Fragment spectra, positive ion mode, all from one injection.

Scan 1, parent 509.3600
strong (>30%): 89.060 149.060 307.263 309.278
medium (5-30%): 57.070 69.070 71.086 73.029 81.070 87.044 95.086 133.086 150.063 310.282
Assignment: Ion formula probably C31H50NaO4+. This ion alone may not settle the call. tR 5.2 min.
Peak formulas, by exact mass: m/z 57.070 C4H9+ | m/z 69.070 C5H9+ | m/z 71.086 C5H11+ | m/z 73.029 C3H5O2+ | m/z 81.070 C6H9+ | m/z 87.044 C4H7O2+ | m/z 95.086 C7H11+ | m/z 149.060 C9H9O2+

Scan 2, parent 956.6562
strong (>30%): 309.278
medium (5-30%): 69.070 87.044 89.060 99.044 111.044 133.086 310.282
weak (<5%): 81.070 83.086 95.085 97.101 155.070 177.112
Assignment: Ion formula probably C48H94NO17+. tR 5.2 min.
Peak formulas, by exact mass: m/z 69.070 C5H9+ | m/z 83.086 C6H11+ | m/z 87.044 C4H7O2+ | m/z 89.060 C4H9O2+ | m/z 95.085 C7H11+ | m/z 99.044 C5H7O2+ | m/z 111.044 C6H7O2+ | m/z 133.086 C6H13O3+ | m/z 155.070 C8H11O3+ | m/z 309.278 C20H37O2+

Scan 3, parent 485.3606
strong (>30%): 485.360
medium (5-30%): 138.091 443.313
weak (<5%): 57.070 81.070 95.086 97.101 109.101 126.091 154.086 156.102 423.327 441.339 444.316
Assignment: Losses from the precursor: C3H6 to 443.313. Fragments with one fitting formula: 109.101 C8H13+, 97.101 C7H13+, 95.086 C7H11+, 81.070 C6H9+, 57.070 C4H9+. tR 5.2 min.

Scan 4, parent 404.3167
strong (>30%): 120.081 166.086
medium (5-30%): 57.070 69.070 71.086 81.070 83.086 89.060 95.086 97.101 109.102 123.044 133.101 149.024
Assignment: Tentatively Phe-C16:0, CCCCCCCCCCCCCCCC(=O)NC(Cc1ccccc1)C(=O)O or a related isomer (C25H41NO3, [M+H]+). tR 5.2 min.
Peak formulas, by exact mass: m/z 57.070 C4H9+ | m/z 69.070 C5H9+ | m/z 71.086 C5H11+ | m/z 81.070 C6H9+ | m/z 83.086 C6H11+ | m/z 95.086 C7H11+ | m/z 97.101 C7H13+ | m/z 109.102 C8H13+ | m/z 120.081 C8H10N+ | m/z 123.044 C7H7O2+ | m/z 133.101 C10H13+ | m/z 149.024 C8H5O3+ | m/z 166.086 C9H12NO2+
Possible structures for C25H41NO3 [M+H]+ (probability): Phe-C16:0, CCCCCCCCCCCCCCCC(=O)NC(Cc1ccccc1)C(=O)O 0.55 | something else 0.45

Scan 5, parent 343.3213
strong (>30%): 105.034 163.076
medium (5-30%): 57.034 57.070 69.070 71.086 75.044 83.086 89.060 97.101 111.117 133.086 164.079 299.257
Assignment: The ion is C21H43O3+. tR 5.4 min.

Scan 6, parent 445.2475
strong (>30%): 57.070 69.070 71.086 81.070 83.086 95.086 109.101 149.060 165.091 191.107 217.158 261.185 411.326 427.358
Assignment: Fragments with one fitting formula: 109.101 C8H13+, 95.086 C7H11+, 83.086 C6H11+, 81.070 C6H9+, 71.086 C5H11+, 69.070 C5H9+, 57.070 C4H9+. tR 5.4 min.

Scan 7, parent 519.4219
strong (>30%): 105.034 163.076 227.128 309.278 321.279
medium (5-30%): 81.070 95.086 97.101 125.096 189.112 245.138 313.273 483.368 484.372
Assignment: Fragments with one fitting formula: 97.101 C7H13+, 95.086 C7H11+, 81.070 C6H9+. tR 5.4 min.

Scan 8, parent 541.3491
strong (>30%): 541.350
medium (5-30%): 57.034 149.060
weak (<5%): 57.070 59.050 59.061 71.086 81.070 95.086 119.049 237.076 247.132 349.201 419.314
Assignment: Ranked ion formulas (unconfirmed): C28H49N2O8+, score 0.21. Fragments with one fitting formula: 95.086 C7H11+, 81.070 C6H9+, 71.086 C5H11+, 59.061 C2H7N2+, 59.050 C3H7O+, 57.070 C4H9+, 57.034 C3H5O+. tR 5.4 min.

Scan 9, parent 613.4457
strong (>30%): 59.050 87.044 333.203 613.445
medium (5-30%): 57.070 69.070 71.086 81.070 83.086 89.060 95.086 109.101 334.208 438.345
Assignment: Fragments with one fitting formula: 109.101 C8H13+, 95.086 C7H11+, 89.060 C4H9O2+, 87.044 C4H7O2+, 83.086 C6H11+, 81.070 C6H9+, 71.086 C5H11+, 69.070 C5H9+, 59.050 C3H7O+, 57.070 C4H9+. tR 5.4 min.

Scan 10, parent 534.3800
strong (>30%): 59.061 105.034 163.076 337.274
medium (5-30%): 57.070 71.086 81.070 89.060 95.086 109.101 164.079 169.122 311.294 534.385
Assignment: Ion formula probably C31H52NO6+. tR 5.5 min.
Peak formulas, by exact mass: m/z 57.070 C4H9+ | m/z 71.086 C5H11+ | m/z 81.070 C6H9+ | m/z 95.086 C7H11+ | m/z 105.034 C7H5O+ | m/z 109.101 C8H13+ | m/z 163.076 C10H11O2+ | m/z 169.122 C10H17O2+ | m/z 311.294 C20H39O2+ | m/z 337.274 C21H37O3+ | m/z 534.385 C31H52NO6+ precursor

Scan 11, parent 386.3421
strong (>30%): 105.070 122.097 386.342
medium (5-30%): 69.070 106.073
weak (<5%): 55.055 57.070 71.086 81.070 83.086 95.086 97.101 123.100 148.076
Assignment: A weak lead: FA 18:1 amide of phenethylamine, C26H43NO, [M+H]+. tR 5.6 min.
Peak formulas, by exact mass: m/z 69.070 C5H9+ | m/z 83.086 C6H11+ | m/z 95.086 C7H11+ | m/z 97.101 C7H13+ | m/z 105.070 C8H9+ | m/z 122.097 C8H12N+ | m/z 386.342 C26H44NO+ precursor

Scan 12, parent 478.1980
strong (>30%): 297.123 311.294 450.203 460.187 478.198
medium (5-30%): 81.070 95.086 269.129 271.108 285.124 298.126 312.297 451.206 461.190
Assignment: Ion formula probably C26H28N3O6+. tR 5.6 min.
Peak formulas, by exact mass: m/z 81.070 C6H9+ | m/z 95.086 C7H11+ | m/z 269.129 C16H17N2O2+ | m/z 271.108 C15H15N2O3+ | m/z 285.124 C16H17N2O3+ | m/z 297.123 C17H17N2O3+ | m/z 450.203 C25H28N3O5+ loss of CO | m/z 460.187 C26H26N3O5+ loss of H2O | m/z 478.198 C26H28N3O6+ precursor

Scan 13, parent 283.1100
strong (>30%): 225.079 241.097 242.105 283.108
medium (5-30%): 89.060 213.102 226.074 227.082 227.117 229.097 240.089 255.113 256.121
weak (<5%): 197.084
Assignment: Ion C16H15N2O3+, likely [M+H]+ of C16H14N2O3; structure open. tR 5.6 min.
Peak formulas, by exact mass: m/z 213.102 C13H13N2O+ loss of C3H2O2 | m/z 225.079 C14H11NO2+• | m/z 226.074 C13H10N2O2+• | m/z 227.117 C14H15N2O+ loss of C2O2 | m/z 229.097 C13H13N2O2+ loss of C3H2O | m/z 240.089 C14H12N2O2+• | m/z 241.097 C14H13N2O2+ loss of C2H2O | m/z 242.105 C14H14N2O2+• | m/z 255.113 C15H15N2O2+ loss of CO | m/z 283.108 C16H15N2O3+ precursor

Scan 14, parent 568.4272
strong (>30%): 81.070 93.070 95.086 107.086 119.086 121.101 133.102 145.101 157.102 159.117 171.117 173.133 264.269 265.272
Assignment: Fragments with one fitting formula: 173.133 C13H17+, 171.117 C13H15+, 159.117 C12H15+, 157.102 C12H13+, 145.101 C11H13+, 133.102 C10H13+, 121.101 C9H13+, 119.086 C9H11+, 107.086 C8H11+, 95.086 C7H11+, 93.070 C7H9+, 81.070 C6H9+. tR 5.6 min.

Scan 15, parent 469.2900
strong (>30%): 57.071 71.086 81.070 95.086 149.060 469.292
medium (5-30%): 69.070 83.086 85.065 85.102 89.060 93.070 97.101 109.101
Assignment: Ranked ion formulas (unconfirmed): C24H41N2O7+, score 0.20. Fragments with one fitting formula: 109.101 C8H13+, 97.101 C7H13+, 95.086 C7H11+, 93.070 C7H9+, 89.060 C4H9O2+, 85.102 C6H13+, 83.086 C6H11+, 81.070 C6H9+, 71.086 C5H11+, 69.070 C5H9+, 57.071 C4H9+. tR 5.7 min.

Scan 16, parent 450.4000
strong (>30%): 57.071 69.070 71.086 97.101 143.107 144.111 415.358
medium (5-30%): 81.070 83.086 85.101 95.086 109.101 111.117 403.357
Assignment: Fragments with one fitting formula: 111.117 C8H15+, 109.101 C8H13+, 97.101 C7H13+, 95.086 C7H11+, 85.101 C6H13+, 83.086 C6H11+, 81.070 C6H9+, 71.086 C5H11+, 69.070 C5H9+, 57.071 C4H9+. tR 5.7 min.

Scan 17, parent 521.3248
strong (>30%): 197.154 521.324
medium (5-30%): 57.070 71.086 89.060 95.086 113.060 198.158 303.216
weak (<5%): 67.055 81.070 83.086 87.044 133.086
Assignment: Ranked ion formulas (unconfirmed): C33H45O5+, score 0.28. Fragments with one fitting formula: 113.060 C6H9O2+, 95.086 C7H11+, 89.060 C4H9O2+, 87.044 C4H7O2+, 83.086 C6H11+, 81.070 C6H9+, 71.086 C5H11+, 67.055 C5H7+, 57.070 C4H9+. tR 5.7 min.

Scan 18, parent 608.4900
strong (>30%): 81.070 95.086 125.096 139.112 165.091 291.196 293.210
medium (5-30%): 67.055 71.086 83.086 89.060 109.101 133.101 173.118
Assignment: Ion formula probably C36H66NO6+. tR 5.8 min.
Peak formulas, by exact mass: m/z 67.055 C5H7+ | m/z 71.086 C5H11+ | m/z 81.070 C6H9+ | m/z 83.086 C6H11+ | m/z 95.086 C7H11+ | m/z 109.101 C8H13+ | m/z 125.096 C8H13O+ | m/z 133.101 C10H13+ | m/z 139.112 C9H15O+ | m/z 165.091 C10H13O2+ | m/z 173.118 C9H17O3+ | m/z 291.196 C18H27O3+ | m/z 293.210 C18H29O3+

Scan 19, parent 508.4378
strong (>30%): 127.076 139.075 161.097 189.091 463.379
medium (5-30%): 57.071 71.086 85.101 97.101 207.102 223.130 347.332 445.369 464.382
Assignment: Ranked ion formulas (unconfirmed): C31H58NO4+, score 0.57. Assuming C31H58NO4+: main product ions: 463.379 C29H51O4+, 445.369 C29H49O3+, 347.332 C24H43O+, 207.102 C12H15O3+, 189.091 C12H13O2+, 161.097 C11H13O+, 139.075 C8H11O2+, 127.076 C7H11O2+, 97.101 C7H13+, 85.101 C6H13+, 71.086 C5H11+, 57.071 C4H9+. Losses from the precursor: C2H7N to 463.379. tR 5.8 min.

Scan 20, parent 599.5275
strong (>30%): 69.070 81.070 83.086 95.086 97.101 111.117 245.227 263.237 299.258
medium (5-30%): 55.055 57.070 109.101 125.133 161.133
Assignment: Ranked ion formulas (unconfirmed): C36H71O6+, score 0.49. Fragments with one fitting formula: 161.133 C12H17+, 125.133 C9H17+, 111.117 C8H15+, 109.101 C8H13+, 97.101 C7H13+, 95.086 C7H11+, 83.086 C6H11+, 81.070 C6H9+, 69.070 C5H9+, 57.070 C4H9+, 55.055 C4H7+. tR 5.8 min.

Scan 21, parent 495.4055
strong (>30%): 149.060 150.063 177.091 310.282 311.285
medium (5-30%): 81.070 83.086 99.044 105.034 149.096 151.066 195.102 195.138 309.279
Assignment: Ion formula probably C30H55O5+. This ion alone may not settle the call. tR 5.8 min.
Peak formulas, by exact mass: m/z 81.070 C6H9+ | m/z 83.086 C6H11+ | m/z 99.044 C5H7O2+ | m/z 105.034 C7H5O+ | m/z 149.060 C9H9O2+ | m/z 149.096 C10H13O+ | m/z 177.091 C11H13O2+ | m/z 195.102 C11H15O3+ | m/z 195.138 C12H19O2+ | m/z 309.279 C20H37O2+

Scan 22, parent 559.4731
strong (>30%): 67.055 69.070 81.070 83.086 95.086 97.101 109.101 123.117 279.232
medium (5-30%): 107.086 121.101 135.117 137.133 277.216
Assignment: Ion formula probably C36H63O4+. tR 5.8 min.
Peak formulas, by exact mass: m/z 67.055 C5H7+ | m/z 69.070 C5H9+ | m/z 81.070 C6H9+ | m/z 83.086 C6H11+ | m/z 95.086 C7H11+ | m/z 97.101 C7H13+ | m/z 107.086 C8H11+ | m/z 109.101 C8H13+ | m/z 121.101 C9H13+ | m/z 123.117 C9H15+ | m/z 135.117 C10H15+ | m/z 137.133 C10H17+ | m/z 277.216 C18H29O2+ | m/z 279.232 C18H31O2+

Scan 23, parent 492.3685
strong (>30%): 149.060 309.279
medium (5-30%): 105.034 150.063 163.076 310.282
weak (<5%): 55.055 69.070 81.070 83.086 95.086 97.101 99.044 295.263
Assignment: Likely 2-[2-[(Z)-octadec-9-enoyl]oxyethoxy]ethyl benzoate, CCCCCCCCC=CCCCCCCCC(=O)OCCOCCOC(=O)c1ccccc1 or a close isomer (C29H46O5, [M+NH4]+). Likely class: Benzene and substituted derivatives. tR 5.9 min.
Peak formulas, by exact mass: m/z 69.070 C5H9+ | m/z 105.034 C7H5O+ | m/z 149.060 C9H9O2+ | m/z 163.076 C10H11O2+ | m/z 295.263 C19H35O2+ | m/z 309.279 C20H37O2+
Possible structures for C29H46O5 [M+NH4]+ (probability): 2-[2-[(Z)-octadec-9-enoyl]oxyethoxy]ethyl benzoate, CCCCCCCCC=CCCCCCCCC(=O)OCCOCCOC(=O)c1ccccc1 0.73 | something else 0.27

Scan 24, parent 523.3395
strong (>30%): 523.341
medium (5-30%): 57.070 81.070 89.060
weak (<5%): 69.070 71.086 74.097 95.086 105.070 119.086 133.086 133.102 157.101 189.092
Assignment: Ranked ion formulas (unconfirmed): C28H47N2O7+, score 0.11. Fragments with one fitting formula: 157.101 C12H13+, 133.102 C10H13+, 119.086 C9H11+, 105.070 C8H9+, 95.086 C7H11+, 89.060 C4H9O2+, 81.070 C6H9+, 74.097 C4H12N+, 71.086 C5H11+, 69.070 C5H9+, 57.070 C4H9+. tR 5.9 min.

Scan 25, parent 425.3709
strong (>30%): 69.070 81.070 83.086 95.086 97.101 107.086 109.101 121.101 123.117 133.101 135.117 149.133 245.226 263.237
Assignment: Fragments with one fitting formula: 149.133 C11H17+, 135.117 C10H15+, 133.101 C10H13+, 123.117 C9H15+, 121.101 C9H13+, 109.101 C8H13+, 107.086 C8H11+, 97.101 C7H13+, 95.086 C7H11+, 83.086 C6H11+, 81.070 C6H9+, 69.070 C5H9+. tR 5.9 min.

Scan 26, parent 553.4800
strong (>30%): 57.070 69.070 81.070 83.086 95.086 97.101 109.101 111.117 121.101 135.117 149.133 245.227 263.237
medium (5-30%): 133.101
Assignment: Ion formula probably C34H65O5+. tR 5.9 min.
Peak formulas, by exact mass: m/z 57.070 C4H9+ | m/z 69.070 C5H9+ | m/z 81.070 C6H9+ | m/z 83.086 C6H11+ | m/z 95.086 C7H11+ | m/z 97.101 C7H13+ | m/z 109.101 C8H13+ | m/z 111.117 C8H15+ | m/z 121.101 C9H13+ | m/z 133.101 C10H13+ | m/z 135.117 C10H15+ | m/z 149.133 C11H17+ | m/z 245.227 C18H29+ | m/z 263.237 C18H31O+

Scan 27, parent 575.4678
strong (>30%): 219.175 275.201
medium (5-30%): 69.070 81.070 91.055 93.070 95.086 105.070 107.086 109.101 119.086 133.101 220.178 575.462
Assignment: Ion formula probably C36H63O5+. This scan alone may not settle the call. tR 5.9 min.
Peak formulas, by exact mass: m/z 69.070 C5H9+ | m/z 81.070 C6H9+ | m/z 91.055 C7H7+ | m/z 93.070 C7H9+ | m/z 95.086 C7H11+ | m/z 105.070 C8H9+ | m/z 107.086 C8H11+ | m/z 109.101 C8H13+ | m/z 119.086 C9H11+ | m/z 133.101 C10H13+ | m/z 219.175 C15H23O+ | m/z 275.201 C18H27O2+ | m/z 575.462 C36H63O5+ precursor

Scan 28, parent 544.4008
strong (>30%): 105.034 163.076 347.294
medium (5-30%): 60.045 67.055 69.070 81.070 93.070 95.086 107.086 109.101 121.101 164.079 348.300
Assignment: Ion C33H54NO5+, likely [M+NH4]+ of C33H50O5; structure open. tR 5.9 min.
Peak formulas, by exact mass: m/z 67.055 C5H7+ | m/z 69.070 C5H9+ | m/z 81.070 C6H9+ | m/z 93.070 C7H9+ | m/z 95.086 C7H11+ | m/z 105.034 C7H5O+ | m/z 107.086 C8H11+ | m/z 109.101 C8H13+ | m/z 121.101 C9H13+ | m/z 163.076 C10H11O2+ | m/z 347.294 C23H39O2+

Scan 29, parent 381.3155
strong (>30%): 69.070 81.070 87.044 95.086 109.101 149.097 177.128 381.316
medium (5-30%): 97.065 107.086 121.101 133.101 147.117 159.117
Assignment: Ion formula probably C27H41O+. This scan alone may not settle the call. tR 6.0 min.
Peak formulas, by exact mass: m/z 69.070 C5H9+ | m/z 81.070 C6H9+ | m/z 95.086 C7H11+ | m/z 97.065 C6H9O+ | m/z 107.086 C8H11+ | m/z 109.101 C8H13+ | m/z 121.101 C9H13+ | m/z 133.101 C10H13+ | m/z 147.117 C11H15+ | m/z 149.097 C10H13O+ | m/z 159.117 C12H15+ | m/z 177.128 C12H17O+ | m/z 381.316 C27H41O+ precursor

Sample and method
Source: Homo sapiens
Instrument: Q Exactive
Sample metadata: extract: ethanol-water (9:1); method: C18 reverse phase, positive ESI, Q Exactive; time: day 7; material: feces
